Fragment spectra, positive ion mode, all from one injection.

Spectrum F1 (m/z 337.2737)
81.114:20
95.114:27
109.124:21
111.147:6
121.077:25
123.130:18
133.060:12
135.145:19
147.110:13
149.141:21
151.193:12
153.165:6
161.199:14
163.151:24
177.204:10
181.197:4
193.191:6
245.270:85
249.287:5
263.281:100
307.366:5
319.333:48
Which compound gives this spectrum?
Tentative composition C21H37O3+. A better scan would help confirm this. Observed at 1356 s.

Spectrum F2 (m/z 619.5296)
95.085:21 C7H11+
97.101:14 C7H13+
107.086:6 C8H11+
109.101:19 C8H13+
111.117:9 C8H15+
121.101:14 C9H13+
123.117:13 C9H15+
133.101:8 C10H13+
135.117:14 C10H15+
137.133:8 C10H17+
147.117:7 C11H15+
149.133:9 C11H17+
161.133:7 C12H17+
163.149:7 C12H19+
263.237:9 C18H31O+
337.274:10 C21H37O3+
339.290:7 C21H39O3+
509.472:10 C36H61O+
527.483:63 C36H63O2+ loss of C3H8O3
545.494:62 C36H65O3+ loss of C3H6O2
601.520:45 C39H69O4+ loss of H2O
619.530:100 C39H71O5+ precursor
Annotation?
C39H71O5+; most likely C39H70O5 as [M+H]+. No structure assigned. Observed at 1358 s.

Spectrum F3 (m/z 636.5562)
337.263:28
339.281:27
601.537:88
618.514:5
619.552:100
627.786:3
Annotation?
Tentative composition C39H74NO5+. A better scan would help confirm this. Observed at 1363 s.

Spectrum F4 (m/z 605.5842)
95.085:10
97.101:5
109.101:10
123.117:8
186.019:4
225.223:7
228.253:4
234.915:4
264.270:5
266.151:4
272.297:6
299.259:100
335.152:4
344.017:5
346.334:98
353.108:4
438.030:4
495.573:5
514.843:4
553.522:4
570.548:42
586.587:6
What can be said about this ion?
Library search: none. Formula: undetermined. Precursor loses H2O + NH3 to 570.548. Fragments with one fitting formula: 123.117 C9H15+, 109.101 C8H13+, 95.085 C7H11+. Observed at 1364 s.

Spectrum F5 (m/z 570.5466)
93.070:3 C7H9+
95.085:26 C7H11+
96.092:2
97.101:7 C7H13+
107.086:3 C8H11+
109.101:16 C8H13+
111.117:4 C8H15+
121.101:12 C9H13+
123.117:9 C9H15+
135.117:13 C10H15+
137.133:4 C10H17+
149.133:7 C11H17+
151.149:2 C11H19+
158.192:2
163.149:2 C12H19+
172.208:2
207.211:3 C15H27+
225.222:16 C15H29O+
254.286:8
272.297:17
299.259:3 C18H35O3+
570.548:100 C35H72NO4+ precursor
Annotation?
Tentative composition C35H72NO4+. A better scan would help confirm this. Observed at 1365 s.

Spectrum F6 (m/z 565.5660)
281.295:26 C18H37N2+
282.279:99 C18H36NO+
299.306:45 C18H39N2O+
309.327:27 C20H41N2+
310.311:100 C20H40NO+
327.337:45 C20H43N2O+
565.567:4 C36H73N2O2+ precursor
What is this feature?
[M+H]+ of C36H72N2O2; probably N-[2-(hexadecanoylamino)ethyl]octadecanamide, CCCCCCCCCCCCCCCCCC(=O)NCCNC(=O)CCCCCCCCCCCCCCC or a near isomer. Class: Fatty Acyls. Observed at 1376 s.
Possible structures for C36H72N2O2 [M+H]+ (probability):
  N-[2-(hexadecanoylamino)ethyl]octadecanamide, CCCCCCCCCCCCCCCCCC(=O)NCCNC(=O)CCCCCCCCCCCCCCC (73%)
  not listed (27%)

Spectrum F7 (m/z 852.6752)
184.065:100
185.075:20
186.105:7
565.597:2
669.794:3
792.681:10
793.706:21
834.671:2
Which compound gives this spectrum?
Tentatively the lipid PC 42:3 (C50H94NO8P, [M+H-H2O]+). What was isolated is the M+2 isotope of that ion. Observed at 1380 s.

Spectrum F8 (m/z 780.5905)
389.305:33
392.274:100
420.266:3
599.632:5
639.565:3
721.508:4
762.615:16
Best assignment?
Tentative composition C45H83NO7P+. Observed at 1380 s.

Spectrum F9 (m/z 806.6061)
361.315:16
387.346:4
392.350:12
415.349:4
418.355:2
420.359:11 C23H51NO3P+
446.403:100
665.685:17
777.403:4
788.726:17
Identity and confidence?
Ion formula C47H85NO7P+; adduct and structure open. A better scan would help confirm this. Observed at 1388 s.

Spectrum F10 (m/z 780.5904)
361.309:20 C24H41O2+
420.360:100 C23H51NO3P+
420.999:2
639.641:3
762.725:15
Identity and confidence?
Tentative composition C45H83NO7P+. Class: Glycerophospholipids. A better scan would help confirm this. Observed at 1389 s.

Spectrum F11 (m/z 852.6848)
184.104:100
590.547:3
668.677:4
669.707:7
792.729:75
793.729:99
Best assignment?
Tentative composition C50H95NO7P+. A better scan would help confirm this. Some main peaks are unassigned, so the spectrum may be mixed. Observed at 1399 s.

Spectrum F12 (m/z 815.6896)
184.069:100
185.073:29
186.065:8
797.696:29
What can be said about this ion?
Tentative composition C47H94N2O6P+. What was isolated is the M+2 isotope of that ion. Observed at 1400 s.

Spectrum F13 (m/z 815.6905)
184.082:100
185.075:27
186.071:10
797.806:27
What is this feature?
Tentative composition C47H94N2O6P+. What was isolated is the M+2 isotope of that ion. Observed at 1409 s.

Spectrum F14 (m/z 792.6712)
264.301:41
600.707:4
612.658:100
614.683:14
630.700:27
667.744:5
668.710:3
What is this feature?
Probably HexCer 42:2;O2, C48H91NO8, as [M+H-H2O]+. A better scan would help confirm this. Observed at 1414 s.

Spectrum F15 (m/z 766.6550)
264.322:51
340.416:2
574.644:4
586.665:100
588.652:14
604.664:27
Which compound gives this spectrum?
Ion formula C46H88NO7+; adduct and structure open. A better scan would help confirm this. Observed at 1415 s.

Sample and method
Species: Homo sapiens
Mass spectrometer: LTQ Velos ETD
Clinical group: undiagnosed disease network participant (proband or relative)
Material: blood plasma
Method: LC-MS/MS lipidomics positive mode
Project: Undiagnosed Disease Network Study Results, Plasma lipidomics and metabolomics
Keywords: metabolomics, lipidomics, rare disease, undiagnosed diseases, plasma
